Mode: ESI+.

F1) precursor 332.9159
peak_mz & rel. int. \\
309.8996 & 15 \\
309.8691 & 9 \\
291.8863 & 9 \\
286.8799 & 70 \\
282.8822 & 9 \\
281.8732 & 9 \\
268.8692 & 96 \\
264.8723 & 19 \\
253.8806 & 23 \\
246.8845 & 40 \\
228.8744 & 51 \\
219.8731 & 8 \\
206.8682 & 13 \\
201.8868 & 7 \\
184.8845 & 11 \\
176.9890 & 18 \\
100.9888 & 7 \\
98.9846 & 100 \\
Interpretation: Reads as inorganic or metal-containing ion. Retention 9.2 min.

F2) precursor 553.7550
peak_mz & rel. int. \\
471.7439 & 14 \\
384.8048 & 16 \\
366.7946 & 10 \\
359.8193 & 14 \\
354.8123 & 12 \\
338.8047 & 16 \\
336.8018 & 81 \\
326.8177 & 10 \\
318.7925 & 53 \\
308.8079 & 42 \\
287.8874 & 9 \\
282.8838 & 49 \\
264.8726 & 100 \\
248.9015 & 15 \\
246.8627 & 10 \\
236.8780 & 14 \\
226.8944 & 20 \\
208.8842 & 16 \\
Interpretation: Reads as inorganic or metal-containing ion. Retention 9.0 min.

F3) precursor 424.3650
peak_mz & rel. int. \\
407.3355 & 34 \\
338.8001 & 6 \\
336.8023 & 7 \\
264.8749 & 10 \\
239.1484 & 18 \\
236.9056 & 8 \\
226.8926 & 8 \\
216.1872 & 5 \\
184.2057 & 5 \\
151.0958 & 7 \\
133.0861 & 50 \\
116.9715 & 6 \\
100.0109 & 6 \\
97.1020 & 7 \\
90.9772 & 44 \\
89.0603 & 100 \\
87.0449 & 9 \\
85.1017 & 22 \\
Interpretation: [M+NH4]+ of C22H46O6; probably Laureth-5, CCCCCCCCCCCCOCCOCCOCCOCCOCCO or a near isomer. Class: Organooxygen compounds. Retention 9.0 min.
Annotated peaks: m/z 85.1017 C6H13+; m/z 87.0449 C4H7O2+; m/z 97.1020 C7H13+; m/z 151.0958 C6H15O4+; m/z 184.2057 C12H26N+; m/z 239.1484 C10H23O6+; m/z 407.3355 C22H47O6+
Ranked candidates for C22H46O6 [M+NH4]+: 0.39 Laureth-5, CCCCCCCCCCCCOCCOCCOCCOCCOCCO; 0.61 something else

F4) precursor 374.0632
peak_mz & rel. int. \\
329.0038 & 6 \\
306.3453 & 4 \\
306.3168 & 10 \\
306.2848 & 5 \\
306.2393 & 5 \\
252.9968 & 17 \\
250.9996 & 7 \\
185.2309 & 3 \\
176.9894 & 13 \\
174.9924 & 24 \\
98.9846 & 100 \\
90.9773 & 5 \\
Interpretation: Candidate ion formulas, none certain: C12H18NNaO9P+ 0.26. Retention 9.7 min.

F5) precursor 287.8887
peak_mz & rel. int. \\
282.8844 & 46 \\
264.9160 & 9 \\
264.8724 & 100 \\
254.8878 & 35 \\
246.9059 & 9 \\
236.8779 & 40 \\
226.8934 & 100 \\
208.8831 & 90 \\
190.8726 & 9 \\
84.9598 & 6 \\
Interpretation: Reads as inorganic or metal-containing ion. Retention 10.9 min.

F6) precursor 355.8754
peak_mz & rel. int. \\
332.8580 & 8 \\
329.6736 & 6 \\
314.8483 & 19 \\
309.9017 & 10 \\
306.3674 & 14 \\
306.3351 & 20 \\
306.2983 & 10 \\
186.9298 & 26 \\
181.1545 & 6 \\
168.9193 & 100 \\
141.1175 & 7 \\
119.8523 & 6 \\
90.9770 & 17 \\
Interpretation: Reads as inorganic or metal-containing ion. Retention 10.0 min.

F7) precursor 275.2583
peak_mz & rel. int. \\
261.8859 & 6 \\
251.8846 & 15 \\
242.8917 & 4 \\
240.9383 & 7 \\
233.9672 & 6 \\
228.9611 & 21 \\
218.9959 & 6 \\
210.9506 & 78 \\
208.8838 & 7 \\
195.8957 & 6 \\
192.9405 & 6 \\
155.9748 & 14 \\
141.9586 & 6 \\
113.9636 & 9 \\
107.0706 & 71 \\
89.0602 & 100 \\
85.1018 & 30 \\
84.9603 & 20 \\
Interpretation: [M+H]+ of C16H34O3; probably 2-(2-dodecoxyethoxy)ethanol, CCCCCCCCCCCCOCCOCCO or a near isomer. Retention 9.1 min.
Annotated peaks: m/z 85.1018 C6H13+; m/z 107.0706 C4H11O3+
Ranked candidates for C16H34O3 [M+H]+: 0.70 2-(2-dodecoxyethoxy)ethanol, CCCCCCCCCCCCOCCOCCO; 0.30 something else

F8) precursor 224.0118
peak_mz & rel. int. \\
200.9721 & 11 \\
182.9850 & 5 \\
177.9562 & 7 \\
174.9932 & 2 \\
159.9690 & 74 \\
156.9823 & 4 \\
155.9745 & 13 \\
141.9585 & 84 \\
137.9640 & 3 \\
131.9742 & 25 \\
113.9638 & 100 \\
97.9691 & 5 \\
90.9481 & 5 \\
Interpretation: Reads as inorganic or metal-containing ion. Retention 9.8 min.

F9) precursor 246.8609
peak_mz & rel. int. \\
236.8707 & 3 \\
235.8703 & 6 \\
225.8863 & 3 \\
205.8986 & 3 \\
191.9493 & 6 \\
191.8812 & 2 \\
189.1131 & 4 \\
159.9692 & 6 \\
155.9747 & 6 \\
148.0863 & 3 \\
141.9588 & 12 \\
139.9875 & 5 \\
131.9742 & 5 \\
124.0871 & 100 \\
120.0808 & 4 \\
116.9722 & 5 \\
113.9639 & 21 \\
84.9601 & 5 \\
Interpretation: Reads as inorganic or metal-containing ion. Retention 9.0 min.

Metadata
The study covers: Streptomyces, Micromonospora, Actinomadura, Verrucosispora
MS platform: Q Exactive
Sample: time: 7 days; material: bacterial culture crude extract; medium: medium A1; method: Q Exactive, C18, positive mode; strain: PTE-003; extract: ethyl acetate
Project: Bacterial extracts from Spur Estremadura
